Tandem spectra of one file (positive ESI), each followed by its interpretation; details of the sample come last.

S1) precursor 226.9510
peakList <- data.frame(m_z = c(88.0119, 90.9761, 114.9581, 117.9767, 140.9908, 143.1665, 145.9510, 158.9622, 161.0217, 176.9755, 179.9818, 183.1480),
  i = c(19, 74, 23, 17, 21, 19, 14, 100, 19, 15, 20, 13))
Probably not a sample metabolite as such: salt cluster ion, C3H3O6Na4+. This scan alone may not settle the call. (p = 0.95). Observed at 9.6 min.

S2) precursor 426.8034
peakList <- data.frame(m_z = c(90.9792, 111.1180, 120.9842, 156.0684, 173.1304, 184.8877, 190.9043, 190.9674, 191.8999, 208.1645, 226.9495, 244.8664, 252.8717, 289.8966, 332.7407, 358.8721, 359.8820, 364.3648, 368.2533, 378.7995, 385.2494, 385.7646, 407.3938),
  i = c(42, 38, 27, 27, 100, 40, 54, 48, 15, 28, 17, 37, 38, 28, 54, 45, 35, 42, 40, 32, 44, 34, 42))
Neutral losses: CH4S to 378.7995. Low-mass fragments fit 111.1180 C8H15+. Observed at 9.7 min.

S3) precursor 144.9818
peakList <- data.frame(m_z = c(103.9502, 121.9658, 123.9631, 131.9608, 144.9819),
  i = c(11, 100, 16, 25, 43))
Likely inorganic or metal-containing ion. (p = 0.80). Observed at 9.7 min.

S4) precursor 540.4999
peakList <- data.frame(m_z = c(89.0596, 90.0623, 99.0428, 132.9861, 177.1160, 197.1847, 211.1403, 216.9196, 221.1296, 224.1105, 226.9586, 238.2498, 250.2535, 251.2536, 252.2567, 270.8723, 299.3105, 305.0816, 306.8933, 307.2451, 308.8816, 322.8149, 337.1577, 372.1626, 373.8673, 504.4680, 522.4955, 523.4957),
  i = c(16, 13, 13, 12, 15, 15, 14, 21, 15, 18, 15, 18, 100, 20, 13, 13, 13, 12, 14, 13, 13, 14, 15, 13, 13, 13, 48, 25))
Composition C33H66NO4+; not identified further. Much of the strong signal is not assigned to this ion. Observed at 9.7 min.

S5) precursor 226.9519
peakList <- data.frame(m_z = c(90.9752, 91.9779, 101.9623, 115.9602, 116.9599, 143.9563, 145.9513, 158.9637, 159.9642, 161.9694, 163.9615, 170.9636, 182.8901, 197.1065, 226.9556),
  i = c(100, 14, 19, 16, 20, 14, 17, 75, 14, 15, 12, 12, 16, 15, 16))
Probably not a sample metabolite as such: salt cluster ion, C3HO4F3Na3+. This scan alone may not settle the call. (p = 0.95). Observed at 9.8 min.

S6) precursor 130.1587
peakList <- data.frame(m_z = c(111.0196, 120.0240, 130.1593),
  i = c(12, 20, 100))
Best ion formula, uncertain: C8H20N+. This scan alone may not settle the call. Observed at 9.8 min.

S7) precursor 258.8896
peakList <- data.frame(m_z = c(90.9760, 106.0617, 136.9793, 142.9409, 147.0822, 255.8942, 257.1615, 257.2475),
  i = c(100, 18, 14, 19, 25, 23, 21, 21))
Best ion formula, uncertain: C7H3Cl4O2+. This scan alone may not settle the call. Much of the strong signal is not assigned to this ion. Observed at 9.8 min.

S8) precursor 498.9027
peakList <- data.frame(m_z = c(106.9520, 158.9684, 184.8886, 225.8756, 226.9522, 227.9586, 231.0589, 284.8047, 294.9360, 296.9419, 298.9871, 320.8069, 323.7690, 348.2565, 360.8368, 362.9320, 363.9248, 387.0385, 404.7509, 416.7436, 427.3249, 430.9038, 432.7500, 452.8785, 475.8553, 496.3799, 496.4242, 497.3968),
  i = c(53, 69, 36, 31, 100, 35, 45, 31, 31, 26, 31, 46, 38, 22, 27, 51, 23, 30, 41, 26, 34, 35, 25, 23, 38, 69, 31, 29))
Likely inorganic or metal-containing ion. This scan alone may not settle the call. (p = 0.69). Observed at 9.8 min.

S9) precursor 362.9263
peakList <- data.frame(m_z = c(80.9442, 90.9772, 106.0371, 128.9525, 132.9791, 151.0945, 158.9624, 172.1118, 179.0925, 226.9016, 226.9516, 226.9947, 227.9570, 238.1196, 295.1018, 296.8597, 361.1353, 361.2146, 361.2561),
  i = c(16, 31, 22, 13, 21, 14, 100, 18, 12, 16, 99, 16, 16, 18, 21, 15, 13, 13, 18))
Likely inorganic or metal-containing ion. This scan alone may not settle the call. (p = 0.78). Observed at 9.9 min.

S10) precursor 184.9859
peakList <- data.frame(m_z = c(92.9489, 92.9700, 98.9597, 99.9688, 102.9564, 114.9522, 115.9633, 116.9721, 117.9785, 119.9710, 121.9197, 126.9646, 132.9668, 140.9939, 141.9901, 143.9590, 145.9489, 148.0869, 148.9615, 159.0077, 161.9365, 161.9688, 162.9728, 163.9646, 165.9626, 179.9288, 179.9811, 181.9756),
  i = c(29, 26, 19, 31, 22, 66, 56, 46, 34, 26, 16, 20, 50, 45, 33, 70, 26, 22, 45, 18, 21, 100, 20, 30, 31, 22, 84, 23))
Likely inorganic or metal-containing ion. This scan alone may not settle the call. (p = 0.78). Observed at 10.0 min.

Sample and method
Sample origin: Homo sapiens
MS platform: maXis
This injection: time: week 9; treatment: personal products resumed; clinical group: healthy; material: skin swab, Foot; method: C18 positive ESI, maXis Q-TOF
Dataset: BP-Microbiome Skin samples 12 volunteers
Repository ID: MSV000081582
